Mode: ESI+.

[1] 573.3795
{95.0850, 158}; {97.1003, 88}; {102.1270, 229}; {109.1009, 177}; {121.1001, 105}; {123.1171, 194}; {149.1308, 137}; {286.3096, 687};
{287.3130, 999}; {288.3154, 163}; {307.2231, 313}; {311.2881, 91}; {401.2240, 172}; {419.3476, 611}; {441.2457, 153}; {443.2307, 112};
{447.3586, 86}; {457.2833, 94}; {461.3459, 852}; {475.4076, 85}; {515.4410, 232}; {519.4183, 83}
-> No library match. No confident formula. By mass alone: 123.1171 C9H15+, 121.1001 C9H13+, 109.1009 C8H13+, 102.1270 C6H16N+, 97.1003 C7H13+, 95.0850 C7H11+. RT 1812 s.

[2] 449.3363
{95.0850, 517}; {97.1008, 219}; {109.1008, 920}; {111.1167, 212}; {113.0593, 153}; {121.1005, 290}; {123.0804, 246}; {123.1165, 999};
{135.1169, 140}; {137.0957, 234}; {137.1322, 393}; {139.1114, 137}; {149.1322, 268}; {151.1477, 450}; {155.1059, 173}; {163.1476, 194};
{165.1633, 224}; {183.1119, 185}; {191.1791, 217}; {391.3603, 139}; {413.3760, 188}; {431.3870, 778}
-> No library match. No confident formula. By mass alone: 165.1633 C12H21+, 163.1476 C12H19+, 151.1477 C11H19+, 149.1322 C11H17+, 137.1322 C10H17+, 135.1169 C10H15+, 123.1165 C9H15+, 123.0804 C8H11O+, 121.1005 C9H13+, 111.1167 C8H15+, 109.1008 C8H13+, 97.1008 C7H13+, 95.0850 C7H11+. RT 1815 s.

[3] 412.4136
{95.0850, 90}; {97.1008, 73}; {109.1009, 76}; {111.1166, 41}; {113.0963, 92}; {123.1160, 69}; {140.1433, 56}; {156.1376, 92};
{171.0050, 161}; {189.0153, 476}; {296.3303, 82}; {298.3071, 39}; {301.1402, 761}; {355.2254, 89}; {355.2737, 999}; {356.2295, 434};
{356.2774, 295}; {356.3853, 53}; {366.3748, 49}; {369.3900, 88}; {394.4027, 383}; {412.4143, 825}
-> Best ion formula, uncertain: C26H54NO2+. This scan alone may not settle the call. RT 1819 s.

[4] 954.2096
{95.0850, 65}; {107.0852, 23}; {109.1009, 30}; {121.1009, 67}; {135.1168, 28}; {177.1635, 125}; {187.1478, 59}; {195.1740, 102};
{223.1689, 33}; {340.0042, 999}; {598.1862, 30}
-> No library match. No confident formula. By mass alone: 121.1009 C9H13+, 95.0850 C7H11+. RT 1822 s.

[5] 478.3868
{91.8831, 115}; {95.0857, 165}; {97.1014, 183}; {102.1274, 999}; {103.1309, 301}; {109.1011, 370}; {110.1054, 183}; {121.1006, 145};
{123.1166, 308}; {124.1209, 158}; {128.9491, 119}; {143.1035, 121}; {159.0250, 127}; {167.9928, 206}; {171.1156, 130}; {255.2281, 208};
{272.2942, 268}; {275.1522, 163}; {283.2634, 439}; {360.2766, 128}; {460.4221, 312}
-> Best ion formula, uncertain: C29H52NO4+. RT 1825 s.
Fragment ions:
  m/z 95.0857 C7H11+
  m/z 97.1014 C7H13+
  m/z 102.1274 C6H16N+
  m/z 109.1011 C8H13+
  m/z 121.1006 C9H13+
  m/z 123.1166 C9H15+
  m/z 171.1156 C13H15+
  m/z 272.2942 C17H38NO+
  m/z 283.2634 C18H35O2+

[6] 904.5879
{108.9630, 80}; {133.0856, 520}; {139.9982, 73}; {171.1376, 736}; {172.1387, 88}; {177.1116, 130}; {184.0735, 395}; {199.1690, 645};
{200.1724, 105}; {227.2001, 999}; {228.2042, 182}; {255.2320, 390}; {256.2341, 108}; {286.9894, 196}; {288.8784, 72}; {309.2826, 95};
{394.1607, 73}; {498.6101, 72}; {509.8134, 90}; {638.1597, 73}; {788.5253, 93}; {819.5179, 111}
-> Best ion formula, uncertain: C47H87NO13P+. This scan alone may not settle the call. RT 1826 s.
Fragment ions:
  m/z 171.1376 C10H19O2+
  m/z 184.0735 C5H15NO4P+
  m/z 199.1690 C12H23O2+
  m/z 227.2001 C14H27O2+
  m/z 255.2320 C16H31O2+
  m/z 394.1607 C16H29NO8P+
  m/z 819.5179 C46H76O10P+ (CH11NO3 lost)

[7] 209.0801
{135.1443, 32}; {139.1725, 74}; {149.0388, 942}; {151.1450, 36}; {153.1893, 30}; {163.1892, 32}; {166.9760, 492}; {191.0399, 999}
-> Ion formula C11H13O4+; adduct and structure open. This scan alone may not settle the call. Much of the strong signal is not assigned to this ion. RT 1829 s.

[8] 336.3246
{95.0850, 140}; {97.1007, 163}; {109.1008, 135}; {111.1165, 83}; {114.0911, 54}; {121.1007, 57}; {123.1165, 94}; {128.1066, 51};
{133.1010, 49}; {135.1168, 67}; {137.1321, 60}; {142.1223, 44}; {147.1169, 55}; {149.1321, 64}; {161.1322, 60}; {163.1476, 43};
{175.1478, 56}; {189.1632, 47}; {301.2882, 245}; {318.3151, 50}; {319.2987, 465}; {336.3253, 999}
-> Tentatively the lipid FA 22:2 amide (C22H41NO, [M+H]+). RT 1845 s.
Fragment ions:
  m/z 95.0850 C7H11+
  m/z 97.1007 C7H13+
  m/z 109.1008 C8H13+
  m/z 111.1165 C8H15+
  m/z 114.0911 C6H12NO+
  m/z 121.1007 C9H13+
  m/z 123.1165 C9H15+
  m/z 128.1066 C7H14NO+
  m/z 133.1010 C10H13+
  m/z 135.1168 C10H15+
  m/z 137.1321 C10H17+
  m/z 142.1223 C8H16NO+
  m/z 147.1169 C11H15+
  m/z 149.1321 C11H17+
  m/z 161.1322 C12H17+
  m/z 163.1476 C12H19+
  m/z 175.1478 C13H19+
  m/z 301.2882 C22H37+ (H2O + NH3 lost)
  m/z 318.3151 C22H40N+ (H2O lost)
  m/z 319.2987 C22H39O+ (NH3 lost)
  m/z 336.3253 C22H42NO+ precursor

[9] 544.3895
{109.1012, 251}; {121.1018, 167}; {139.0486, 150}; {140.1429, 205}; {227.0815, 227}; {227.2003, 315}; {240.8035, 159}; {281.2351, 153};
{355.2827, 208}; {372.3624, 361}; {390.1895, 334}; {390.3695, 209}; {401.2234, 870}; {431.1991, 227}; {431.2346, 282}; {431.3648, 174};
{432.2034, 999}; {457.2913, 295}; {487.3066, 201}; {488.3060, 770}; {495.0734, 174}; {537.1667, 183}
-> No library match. No confident formula. By mass alone: 140.1429 C9H18N+, 121.1018 C9H13+, 109.1012 C8H13+. RT 1852 s.

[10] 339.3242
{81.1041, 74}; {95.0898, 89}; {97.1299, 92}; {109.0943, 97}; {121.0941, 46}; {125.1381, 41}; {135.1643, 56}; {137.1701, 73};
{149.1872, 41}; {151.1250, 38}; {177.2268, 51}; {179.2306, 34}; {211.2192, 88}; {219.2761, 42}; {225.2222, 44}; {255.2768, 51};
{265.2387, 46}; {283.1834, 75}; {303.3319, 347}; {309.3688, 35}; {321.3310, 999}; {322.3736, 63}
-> Ion formula C22H43O2+; adduct and structure open. This scan alone may not settle the call. Much of the strong signal is not assigned to this ion. RT 1867 s.

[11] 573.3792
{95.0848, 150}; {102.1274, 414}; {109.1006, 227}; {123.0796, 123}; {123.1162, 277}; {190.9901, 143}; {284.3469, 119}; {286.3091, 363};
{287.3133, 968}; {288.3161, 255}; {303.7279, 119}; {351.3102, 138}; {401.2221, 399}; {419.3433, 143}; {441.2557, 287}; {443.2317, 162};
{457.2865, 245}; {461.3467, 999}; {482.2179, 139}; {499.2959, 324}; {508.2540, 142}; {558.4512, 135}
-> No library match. No confident formula. By mass alone: 123.1162 C9H15+, 109.1006 C8H13+, 102.1274 C6H16N+, 95.0848 C7H11+. RT 1873 s.

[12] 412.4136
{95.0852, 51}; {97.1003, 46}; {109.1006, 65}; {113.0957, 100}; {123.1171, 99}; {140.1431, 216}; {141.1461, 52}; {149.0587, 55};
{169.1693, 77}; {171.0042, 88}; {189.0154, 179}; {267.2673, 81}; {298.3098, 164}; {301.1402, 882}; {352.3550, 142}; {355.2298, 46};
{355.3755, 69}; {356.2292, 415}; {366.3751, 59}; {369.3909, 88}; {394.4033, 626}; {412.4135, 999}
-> Best ion formula, uncertain: C26H54NO2+. This scan alone may not settle the call. RT 1881 s.

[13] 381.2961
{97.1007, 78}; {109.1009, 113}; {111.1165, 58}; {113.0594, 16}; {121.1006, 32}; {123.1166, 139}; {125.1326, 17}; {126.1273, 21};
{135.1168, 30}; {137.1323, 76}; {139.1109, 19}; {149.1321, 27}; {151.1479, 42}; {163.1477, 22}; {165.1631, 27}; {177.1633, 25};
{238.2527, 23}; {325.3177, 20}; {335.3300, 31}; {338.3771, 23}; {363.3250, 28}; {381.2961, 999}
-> Best ion formula, uncertain: C21H42NaO4+. RT 1889 s.
Fragment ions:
  m/z 97.1007 C7H13+
  m/z 109.1009 C8H13+
  m/z 111.1165 C8H15+
  m/z 113.0594 C6H9O2+
  m/z 121.1006 C9H13+
  m/z 123.1166 C9H15+
  m/z 125.1326 C9H17+
  m/z 135.1168 C10H15+
  m/z 137.1323 C10H17+
  m/z 139.1109 C9H15O+
  m/z 149.1321 C11H17+
  m/z 151.1479 C11H19+
  m/z 163.1477 C12H19+
  m/z 165.1631 C12H21+
  m/z 177.1633 C13H21+
  m/z 381.2961 C21H42NaO4+ precursor

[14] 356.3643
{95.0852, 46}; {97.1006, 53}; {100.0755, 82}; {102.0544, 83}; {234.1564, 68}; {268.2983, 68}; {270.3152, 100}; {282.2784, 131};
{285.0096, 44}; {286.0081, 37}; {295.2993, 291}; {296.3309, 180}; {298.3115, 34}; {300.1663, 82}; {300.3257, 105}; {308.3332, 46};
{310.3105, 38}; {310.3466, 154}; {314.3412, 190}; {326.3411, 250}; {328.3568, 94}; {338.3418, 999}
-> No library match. No confident formula. By mass alone: 102.0544 C4H8NO2+, 97.1006 C7H13+. RT 1890 s.

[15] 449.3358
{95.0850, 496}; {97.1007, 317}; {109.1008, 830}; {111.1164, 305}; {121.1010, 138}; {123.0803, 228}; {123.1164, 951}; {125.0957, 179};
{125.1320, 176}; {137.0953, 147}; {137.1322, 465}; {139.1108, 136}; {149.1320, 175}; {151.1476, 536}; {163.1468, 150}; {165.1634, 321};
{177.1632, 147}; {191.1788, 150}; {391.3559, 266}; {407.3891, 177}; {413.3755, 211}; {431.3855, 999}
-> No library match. No confident formula. By mass alone: 165.1634 C12H21+, 151.1476 C11H19+, 149.1320 C11H17+, 137.1322 C10H17+, 125.1320 C9H17+, 123.1164 C9H15+, 123.0803 C8H11O+, 121.1010 C9H13+, 111.1164 C8H15+, 109.1008 C8H13+, 97.1007 C7H13+, 95.0850 C7H11+. RT 1897 s.

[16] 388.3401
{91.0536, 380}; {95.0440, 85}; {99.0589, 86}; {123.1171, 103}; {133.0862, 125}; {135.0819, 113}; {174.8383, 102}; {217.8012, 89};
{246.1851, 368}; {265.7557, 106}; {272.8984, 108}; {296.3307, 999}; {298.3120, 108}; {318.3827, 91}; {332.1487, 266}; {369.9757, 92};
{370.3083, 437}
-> Best ion formula, uncertain: C22H46NO4+. RT 1899 s.
Fragment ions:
  m/z 91.0536 C7H7+
  m/z 123.1171 C9H15+
  m/z 296.3307 C20H42N+ (C2H4O4 lost)

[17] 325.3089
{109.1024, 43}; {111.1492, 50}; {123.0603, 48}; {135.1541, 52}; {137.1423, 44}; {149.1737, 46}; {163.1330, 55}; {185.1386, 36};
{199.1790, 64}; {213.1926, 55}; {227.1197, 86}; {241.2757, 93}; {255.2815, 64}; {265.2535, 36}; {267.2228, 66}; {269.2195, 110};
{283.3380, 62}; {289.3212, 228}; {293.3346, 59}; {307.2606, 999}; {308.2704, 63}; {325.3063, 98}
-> Ion formula C21H41O2+; adduct and structure open. This scan alone may not settle the call. Much of the strong signal is not assigned to this ion. RT 1905 s.

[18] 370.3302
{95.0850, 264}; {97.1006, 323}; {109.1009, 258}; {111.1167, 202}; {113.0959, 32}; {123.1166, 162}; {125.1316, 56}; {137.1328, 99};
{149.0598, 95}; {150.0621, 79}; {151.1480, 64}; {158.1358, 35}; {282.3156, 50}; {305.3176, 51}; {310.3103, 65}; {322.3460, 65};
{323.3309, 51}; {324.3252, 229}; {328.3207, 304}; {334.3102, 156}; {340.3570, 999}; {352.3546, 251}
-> C22H44NO3+; most likely C22H43NO3 as [M+H]+. No structure assigned. RT 1906 s.
Fragment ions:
  m/z 95.0850 C7H11+
  m/z 97.1006 C7H13+
  m/z 109.1009 C8H13+
  m/z 111.1167 C8H15+
  m/z 123.1166 C9H15+
  m/z 125.1316 C9H17+
  m/z 137.1328 C10H17+
  m/z 151.1480 C11H19+
  m/z 282.3156 C19H40N+ (C3H4O3 lost)
  m/z 310.3103 C20H40NO+ (C2H4O2 lost)
  m/z 324.3252 C21H42NO+ (CH2O2 lost)
  m/z 328.3207 C20H42NO2+ (C2H2O lost)
  m/z 334.3102 C22H40NO+ (2 H2O lost)

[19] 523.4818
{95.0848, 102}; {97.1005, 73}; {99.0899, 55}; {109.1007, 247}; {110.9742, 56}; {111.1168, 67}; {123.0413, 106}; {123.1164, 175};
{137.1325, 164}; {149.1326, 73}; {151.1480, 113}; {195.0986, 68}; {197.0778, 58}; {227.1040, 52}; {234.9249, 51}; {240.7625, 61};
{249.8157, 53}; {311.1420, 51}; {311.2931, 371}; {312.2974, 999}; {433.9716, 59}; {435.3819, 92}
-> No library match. No confident formula. By mass alone: 151.1480 C11H19+, 149.1326 C11H17+, 137.1325 C10H17+, 123.1164 C9H15+, 111.1168 C8H15+, 109.1007 C8H13+, 97.1005 C7H13+, 95.0848 C7H11+. RT 1913 s.

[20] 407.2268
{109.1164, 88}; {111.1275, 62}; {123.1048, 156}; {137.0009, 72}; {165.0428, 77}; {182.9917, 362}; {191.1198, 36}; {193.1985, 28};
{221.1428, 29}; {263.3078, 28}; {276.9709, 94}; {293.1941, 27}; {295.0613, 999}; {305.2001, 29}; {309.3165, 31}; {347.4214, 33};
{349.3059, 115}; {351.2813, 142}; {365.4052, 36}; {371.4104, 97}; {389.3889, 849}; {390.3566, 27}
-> Best ion formula, uncertain: C20H39O4S2+. This scan alone may not settle the call. Much of the strong signal is not assigned to this ion. RT 1919 s.

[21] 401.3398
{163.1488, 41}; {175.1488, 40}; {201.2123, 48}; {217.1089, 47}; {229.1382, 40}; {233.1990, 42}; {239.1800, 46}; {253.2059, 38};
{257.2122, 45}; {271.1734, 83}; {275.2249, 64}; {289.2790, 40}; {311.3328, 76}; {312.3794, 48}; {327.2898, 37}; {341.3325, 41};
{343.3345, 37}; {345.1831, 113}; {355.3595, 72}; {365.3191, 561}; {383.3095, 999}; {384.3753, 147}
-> Ion formula C27H45O2+; adduct and structure open. This scan alone may not settle the call. Much of the strong signal is not assigned to this ion. RT 1920 s.

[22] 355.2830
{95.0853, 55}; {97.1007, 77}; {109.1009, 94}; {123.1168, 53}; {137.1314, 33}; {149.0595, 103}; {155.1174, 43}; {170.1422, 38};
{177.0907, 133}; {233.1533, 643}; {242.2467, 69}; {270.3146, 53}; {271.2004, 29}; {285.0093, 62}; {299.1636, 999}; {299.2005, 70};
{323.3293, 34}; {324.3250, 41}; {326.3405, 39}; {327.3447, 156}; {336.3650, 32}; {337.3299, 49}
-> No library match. No confident formula. By mass alone: 123.1168 C9H15+, 109.1009 C8H13+, 97.1007 C7H13+, 95.0853 C7H11+. RT 1926 s.

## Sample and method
Species: Homo sapiens
Mass spectrometer: LTQ Orbitrap Velos
Study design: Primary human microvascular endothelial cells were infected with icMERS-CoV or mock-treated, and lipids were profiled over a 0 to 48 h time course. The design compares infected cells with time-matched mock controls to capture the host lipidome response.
Run details: time: 0 h; material: primary human microvascular endothelial cells; method: lipidomics, positive mode, HSS T3 column, LTQ Orbitrap Velos; extract: MPLEx chloroform phase (lipids); treatment: mock infection
Study: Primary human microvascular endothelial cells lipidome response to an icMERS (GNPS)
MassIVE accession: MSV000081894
